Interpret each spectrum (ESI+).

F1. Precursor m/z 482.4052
71.0856|13 [C5H11+] 80.9477|31 85.1011|23 [C6H13+] 89.0594|99 133.0857|100 147.1017|20 [C7H15O3+] 177.1110|25 202.0777|4 218.7964|12 283.1749|17 [C12H27O7+] 352.9364|12
Annotation?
Likely formula C25H52O7 ([M+NH4]+, ion C25H56NO7+). Confidence 0.86. It comes off at 3.2 min.
Candidates for C25H52O7 [M+NH4]+, with the chance of each: CCCCCCCCCCCCCOCCOCCOCCOCCOCCOCCO (29%); CCCCCCCCCCCC(C)OCCOCCOCCOCCOCCOCCO (in silico) (6%); none of these (65%)

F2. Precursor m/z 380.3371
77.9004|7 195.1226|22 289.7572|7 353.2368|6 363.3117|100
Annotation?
Ion formula C20H46NO5+; adduct and structure open. This scan alone may not settle the call. It comes off at 3.2 min.

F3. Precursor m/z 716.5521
85.1019|10 [C6H13+] 87.0446|13 [C4H7O2+] 89.0607|100 133.0877|78 138.8940|7 140.0828|7 177.1150|24 [C11H15NO+•] 229.0544|9 [C6H13O9+] 231.2912|8 242.8163|9 321.2011|9 537.7950|9 668.4823|9 705.9849|8
Identity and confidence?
Ion formula C36H78NO12+; adduct and structure open. Likely class: Organooxygen compounds. This scan alone may not settle the call. Confidence 0.96. It comes off at 3.2 min.

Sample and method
Mass spectrometer: Orbitrap ID-X
Study design: Lipidomics of the yeast Komagataella phaffii by reverse-phase LC-MS/MS and MSn on an Orbitrap ID-X. The data set serves lipid annotation using MS3 fragmentation; no experimental groups are compared.
Run type: pooled QC
Method: reverse phase, positive mode, MS/MS without DDA, Orbitrap ID-X
Data set: Komagataella phaffii lipids RP IDX
Tags: yeast, RP, lipids
Accession: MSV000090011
